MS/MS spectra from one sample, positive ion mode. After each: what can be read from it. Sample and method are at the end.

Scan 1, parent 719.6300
strong (>30%): 115.087 [C5H11N2O+] 719.631 [C44H83N2O5+ (precursor)]
medium (5-30%): 405.348 [C25H45N2O2+] 130.087 [C6H12NO2+] 437.376 420.348 [C26H46NO3+] 423.359 [C25H47N2O3+] 139.016 547.470 95.086 [C7H11+] 419.363 [C26H47N2O2+] 81.070 [C6H9+] 201.035
weak (<5%): 109.101
What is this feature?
[M+H]+ of C44H82N2O5; a weak lead is CCCCCCCC=CCC=CCCCCCCCCCCCCCC(=O)OC(CCCCCC)CCCCCC(=O)NC(CCCN)C(=O)O or something close to it. Likely class: Carboxylic acids and derivatives. (p = 0.52). Retention 5.8 min.

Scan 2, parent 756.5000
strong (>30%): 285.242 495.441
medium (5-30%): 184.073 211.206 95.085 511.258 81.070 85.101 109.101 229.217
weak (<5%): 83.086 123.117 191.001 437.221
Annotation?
Low-mass fragments fit 109.101 C8H13+, 95.085 C7H11+, 85.101 C6H13+, 81.070 C6H9+. No formula scored well. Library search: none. Retention 5.7 min.

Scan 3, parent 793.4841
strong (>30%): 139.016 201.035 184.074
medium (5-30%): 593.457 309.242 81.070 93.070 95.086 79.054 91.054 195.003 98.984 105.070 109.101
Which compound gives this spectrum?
Low-mass fragments fit 109.101 C8H13+, 105.070 C8H9+, 95.086 C7H11+, 93.070 C7H9+, 91.054 C7H7+, 81.070 C6H9+, 79.054 C6H7+. No formula scored well. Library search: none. Retention 6.0 min.

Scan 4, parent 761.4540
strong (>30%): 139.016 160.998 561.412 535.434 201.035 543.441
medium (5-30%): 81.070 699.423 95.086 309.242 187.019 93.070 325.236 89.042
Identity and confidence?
Low-mass fragments fit 95.086 C7H11+, 93.070 C7H9+, 81.070 C6H9+. No formula scored well. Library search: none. Retention 6.0 min.

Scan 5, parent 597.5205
strong (>30%): 115.087 [C5H11N2O+]
medium (5-30%): 337.285 [C20H37N2O2+] 597.521 [C35H69N2O5+ (precursor)] 355.296 [C20H39N2O3+] 116.071 [C5H10NO2+] 319.274 [C20H35N2O+] 338.269 [C20H36NO3+]
weak (<5%): 579.512 [C35H67N2O4+ loss of H2O] 141.066 133.097 499.356 95.086 261.127 291.279
Annotation?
C35H69N2O5+; most likely C35H68N2O5 as [M+H]+. No structure assigned. Likely class: Carboxylic acids and derivatives. (p = 0.99). Retention 5.8 min.
Chance of each structure for C35H68N2O5 [M+H]+: CCCCCCCCCCCCC(CC(=O)NC(CCCN)C(=O)O)OC(=O)CCCCCCCCCCCC(C)C (in silico), p=7% | CC(C)CCCCCCCCCCCC(=O)OC(CCCCCCCCCC(C)C)CC(=O)NC(CCCN)C(=O)O (in silico), p=5% | something else, p=88%

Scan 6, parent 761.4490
strong (>30%): 535.434 [C31H60NaO5+] 139.016
medium (5-30%): 201.035 325.235 [C17H34NaO4+] 543.442 [C35H59O4+] 184.073 551.250 [C23H44NaO11S+] 187.019 95.086 [C7H11+] 761.444 [C37H70NaO12S+ (precursor)] 285.242
weak (<5%): 125.000 89.042 [C4H9S+] 81.070
Which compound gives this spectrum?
A weak lead: SQDG 28:0, C37H70O12S, [M+Na]+. This scan alone may not settle the call. (p = 0.67). Retention 5.8 min.

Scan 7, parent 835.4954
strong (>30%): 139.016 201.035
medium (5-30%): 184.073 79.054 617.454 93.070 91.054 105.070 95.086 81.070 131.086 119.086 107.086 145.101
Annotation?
Low-mass fragments fit 145.101 C11H13+, 131.086 C10H11+, 119.086 C9H11+, 107.086 C8H11+, 105.070 C8H9+, 95.086 C7H11+, 93.070 C7H9+, 91.054 C7H7+, 81.070 C6H9+, 79.054 C6H7+. No formula scored well. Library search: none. Retention 6.0 min.

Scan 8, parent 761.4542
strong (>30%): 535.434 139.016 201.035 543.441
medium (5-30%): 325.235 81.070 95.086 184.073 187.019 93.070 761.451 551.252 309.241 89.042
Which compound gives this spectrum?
Low-mass fragments fit 95.086 C7H11+, 93.070 C7H9+, 81.070 C6H9+. No formula scored well. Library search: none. Retention 5.9 min.

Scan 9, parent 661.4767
strong (>30%): 661.477 [C36H66N2NaO7+ (precursor)]
medium (5-30%): 421.268 [C21H38N2NaO5+] 574.443 [C33H61NNaO5+ loss of C3H5NO2] 520.440 [C35H56N2O+•]
weak (<5%): 128.032 [C3H7NNaO3+] 643.468 [C36H64N2NaO6+ loss of H2O] 334.236 [C18H33NNaO3+] 91.928 403.257 [C21H36N2NaO4+] 110.022 [C3H5NNaO2+] 242.996 278.879 174.942 432.133
Best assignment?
[M+Na]+ of C36H66N2O7; a weak lead is CC(C)CCCCCCCC=CCCC(=O)OC(CCCCCCCCCCC(C)C)CC(=O)NCC(=O)NC(CO)C(=O)O or something close to it. Likely class: Carboxylic acids and derivatives. (p = 0.51). Retention 6.0 min.
Chance of each structure for C36H66N2O7 [M+Na]+: CC(C)CCCCCCCC=CCCC(=O)OC(CCCCCCCCCCC(C)C)CC(=O)NCC(=O)NC(CO)C(=O)O, p=51% | CCCCCC=CCCCCCCCC(=O)OC(CCCCCCCC)CCCCCCC(=O)NCC(=O)NC(CO)C(=O)O, p=13% | something else, p=36%

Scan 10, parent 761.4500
strong (>30%): 535.434 [C31H60NaO5+]
medium (5-30%): 139.016 325.236 [C17H34NaO4+] 551.250 [C23H44NaO11S+] 761.450 [C37H70NaO12S+ (precursor)] 184.074 201.034
weak (<5%): 187.020 285.242 81.070 125.000 95.086 93.070 89.042
Annotation?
A weak lead: SQDG 28:0, C37H70O12S, [M+Na]+. This scan alone may not settle the call. (p = 0.65). Retention 5.8 min.

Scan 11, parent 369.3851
strong (>30%): 324.326 [C21H42NO+ loss of C2H7N] 369.384 [C23H49N2O+ (precursor)]
weak (<5%): 86.096
Annotation?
Likely Stearamidopropyl dimethylamine, CCCCCCCCCCCCCCCCCC(=O)NCCCN(C)C or a close isomer (C23H48N2O, [M+H]+). Likely class: Fatty Acyls. (p = 0.74). Retention 5.7 min.
Chance of each structure for C23H48N2O [M+H]+: Stearamidopropyl dimethylamine, CCCCCCCCCCCCCCCCCC(=O)NCCCN(C)C, p=74% | something else, p=26%

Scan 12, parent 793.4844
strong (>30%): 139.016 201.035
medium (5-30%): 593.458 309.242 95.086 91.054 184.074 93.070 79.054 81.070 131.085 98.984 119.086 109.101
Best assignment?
Low-mass fragments fit 131.085 C10H11+, 119.086 C9H11+, 109.101 C8H13+, 95.086 C7H11+, 93.070 C7H9+, 91.054 C7H7+, 81.070 C6H9+, 79.054 C6H7+. No formula scored well. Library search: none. Retention 6.0 min.

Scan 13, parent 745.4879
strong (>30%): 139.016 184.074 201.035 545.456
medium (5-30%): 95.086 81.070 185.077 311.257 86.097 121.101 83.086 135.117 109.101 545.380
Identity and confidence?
Low-mass fragments fit 135.117 C10H15+, 121.101 C9H13+, 109.101 C8H13+, 95.086 C7H11+, 86.097 C5H12N+, 83.086 C6H11+, 81.070 C6H9+. No formula scored well. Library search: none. Retention 5.8 min.

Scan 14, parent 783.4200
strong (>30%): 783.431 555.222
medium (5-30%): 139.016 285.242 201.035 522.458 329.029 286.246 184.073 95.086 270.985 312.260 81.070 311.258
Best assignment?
Low-mass fragments fit 95.086 C7H11+, 81.070 C6H9+. No formula scored well. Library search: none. Retention 5.7 min.

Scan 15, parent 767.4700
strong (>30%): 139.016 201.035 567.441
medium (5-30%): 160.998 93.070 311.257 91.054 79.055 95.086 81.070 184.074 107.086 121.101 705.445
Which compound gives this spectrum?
Low-mass fragments fit 121.101 C9H13+, 107.086 C8H11+, 95.086 C7H11+, 93.070 C7H9+, 91.054 C7H7+, 81.070 C6H9+, 79.055 C6H7+. No formula scored well. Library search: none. Retention 5.9 min.

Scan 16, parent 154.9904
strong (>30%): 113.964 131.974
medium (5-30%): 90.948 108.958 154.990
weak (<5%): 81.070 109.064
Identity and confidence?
Reads as inorganic or metal-containing ion. (p = 0.80). Retention 5.8 min.

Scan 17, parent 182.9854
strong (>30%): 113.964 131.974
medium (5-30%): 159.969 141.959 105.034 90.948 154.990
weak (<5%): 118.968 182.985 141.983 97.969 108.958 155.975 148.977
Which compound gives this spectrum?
Reads as inorganic or metal-containing ion. (p = 0.80). Retention 5.7 min.

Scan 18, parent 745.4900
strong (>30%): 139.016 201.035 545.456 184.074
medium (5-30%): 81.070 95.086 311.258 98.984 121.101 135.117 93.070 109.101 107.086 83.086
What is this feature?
Low-mass fragments fit 135.117 C10H15+, 121.101 C9H13+, 109.101 C8H13+, 107.086 C8H11+, 95.086 C7H11+, 93.070 C7H9+, 83.086 C6H11+, 81.070 C6H9+. Tentative formulas, best first: C35H75N2O10P2+ (score 0.42, explains 100%). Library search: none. Retention 6.0 min.

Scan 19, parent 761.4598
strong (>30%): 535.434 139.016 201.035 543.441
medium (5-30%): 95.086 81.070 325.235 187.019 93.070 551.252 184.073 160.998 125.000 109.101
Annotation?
Low-mass fragments fit 109.101 C8H13+, 95.086 C7H11+, 93.070 C7H9+, 81.070 C6H9+. No formula scored well. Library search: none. Retention 5.9 min.

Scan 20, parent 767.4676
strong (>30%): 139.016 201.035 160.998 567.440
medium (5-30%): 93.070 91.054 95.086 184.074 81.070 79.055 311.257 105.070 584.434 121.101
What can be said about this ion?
Low-mass fragments fit 121.101 C9H13+, 105.070 C8H9+, 95.086 C7H11+, 93.070 C7H9+, 91.054 C7H7+, 81.070 C6H9+, 79.055 C6H7+. No formula scored well. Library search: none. Retention 5.8 min.

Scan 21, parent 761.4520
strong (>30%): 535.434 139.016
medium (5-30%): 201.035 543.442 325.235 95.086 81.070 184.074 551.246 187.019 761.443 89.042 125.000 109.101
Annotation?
Low-mass fragments fit 109.101 C8H13+, 95.086 C7H11+, 81.070 C6H9+. No formula scored well. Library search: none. Retention 5.9 min.

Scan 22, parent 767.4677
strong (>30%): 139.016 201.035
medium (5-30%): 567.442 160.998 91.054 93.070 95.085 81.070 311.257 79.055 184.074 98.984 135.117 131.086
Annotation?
Low-mass fragments fit 135.117 C10H15+, 131.086 C10H11+, 95.085 C7H11+, 93.070 C7H9+, 91.054 C7H7+, 81.070 C6H9+, 79.055 C6H7+. No formula scored well. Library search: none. Retention 5.9 min.

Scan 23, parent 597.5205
strong (>30%): 115.087 [C5H11N2O+]
medium (5-30%): 337.285 [C20H37N2O2+] 597.522 [C35H69N2O5+ (precursor)] 355.296 [C20H39N2O3+] 116.071 [C5H10NO2+] 319.275 [C20H35N2O+] 338.269 [C20H36NO3+]
weak (<5%): 579.513 133.097 83.086 95.086 261.128 223.206 351.302
What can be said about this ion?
C35H69N2O5+; most likely C35H68N2O5 as [M+H]+. No structure assigned. Likely class: Carboxylic acids and derivatives. (p = 0.99). Retention 5.9 min.
Chance of each structure for C35H68N2O5 [M+H]+: CCCCCCCCCCCCC(CC(=O)NC(CCCN)C(=O)O)OC(=O)CCCCCCCCCCCC(C)C (in silico), p=7% | CC(C)CCCCCCCCCCCC(=O)OC(CCCCCCCCCC(C)C)CC(=O)NC(CCCN)C(=O)O (in silico), p=5% | something else, p=88%

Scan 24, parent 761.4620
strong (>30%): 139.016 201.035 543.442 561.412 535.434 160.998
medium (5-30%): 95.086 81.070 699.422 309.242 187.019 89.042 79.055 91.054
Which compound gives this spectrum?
Low-mass fragments fit 95.086 C7H11+, 91.054 C7H7+, 81.070 C6H9+, 79.055 C6H7+. No formula scored well. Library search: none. Retention 6.0 min.

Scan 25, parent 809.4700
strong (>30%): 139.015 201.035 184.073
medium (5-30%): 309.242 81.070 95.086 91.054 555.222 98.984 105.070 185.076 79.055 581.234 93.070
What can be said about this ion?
Low-mass fragments fit 105.070 C8H9+, 95.086 C7H11+, 93.070 C7H9+, 91.054 C7H7+, 81.070 C6H9+, 79.055 C6H7+. No formula scored well. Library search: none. Retention 5.8 min.

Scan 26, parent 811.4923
strong (>30%): 139.016 201.035
medium (5-30%): 593.457 81.070 [C6H9+] 309.242 [C17H31N3O2+•] 95.086 [C7H11+] 91.054 [C7H7+] 93.070 [C7H9+] 184.074 119.086 [C9H11+] 79.054 [C6H7+] 105.070 [C8H9+] 121.101 [C9H13+] 131.086 [C10H11+]
What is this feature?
Tentative composition C38H67N8O11+. The call may need more than this one scan. (p = 0.54). Retention 6.0 min.

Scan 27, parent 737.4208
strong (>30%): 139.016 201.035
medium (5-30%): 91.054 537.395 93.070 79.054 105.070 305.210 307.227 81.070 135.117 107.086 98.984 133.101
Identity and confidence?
Low-mass fragments fit 135.117 C10H15+, 133.101 C10H13+, 107.086 C8H11+, 105.070 C8H9+, 93.070 C7H9+, 91.054 C7H7+, 81.070 C6H9+, 79.054 C6H7+. Commonly read as 91.054 (benzyl or tropylium), though other structures fit. No formula scored well. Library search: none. Retention 5.8 min.

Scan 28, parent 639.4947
strong (>30%): 237.221 [C16H29O+] 145.061 [C5H9N2O3+] 294.242 [C18H32NO2+] 106.050 [C3H8NO3+] 381.274 [C21H37N2O4+] 266.248 [C17H32NO+]
medium (5-30%): 399.286 [C21H39N2O5+] 312.253 97.101 [C7H13+] 83.086 [C6H11+] 116.034 [C4H6NO3+] 621.486 [C36H65N2O6+ loss of H2O] 135.117 [C10H15+] 121.101 [C9H13+]
What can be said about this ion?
C36H67N2O7+; most likely C36H66N2O7 as [M+H]+. No structure assigned. Likely class: Carboxylic acids and derivatives. (p = 0.99). Retention 5.8 min.
Chance of each structure for C36H66N2O7 [M+H]+: CC(C)CCCCCCCC=CCCC(=O)OC(CCCCCCCCCCC(C)C)CC(=O)NCC(=O)NC(CO)C(=O)O, p=30% | CCCCCC=CCCCCCCCC(=O)OC(CCCCCCCC)CCCCCCC(=O)NCC(=O)NC(CO)C(=O)O, p=11% | something else, p=59%

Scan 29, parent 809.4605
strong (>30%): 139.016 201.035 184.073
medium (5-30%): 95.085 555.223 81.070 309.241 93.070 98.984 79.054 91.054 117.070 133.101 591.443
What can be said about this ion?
Low-mass fragments fit 133.101 C10H13+, 117.070 C9H9+, 95.085 C7H11+, 93.070 C7H9+, 91.054 C7H7+, 81.070 C6H9+, 79.054 C6H7+. No formula scored well. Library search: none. Retention 5.8 min.

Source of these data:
MS platform: Q-Exactive
This injection: run type: blank
Data set: Pseudonitzschia Metabolomes
MassIVE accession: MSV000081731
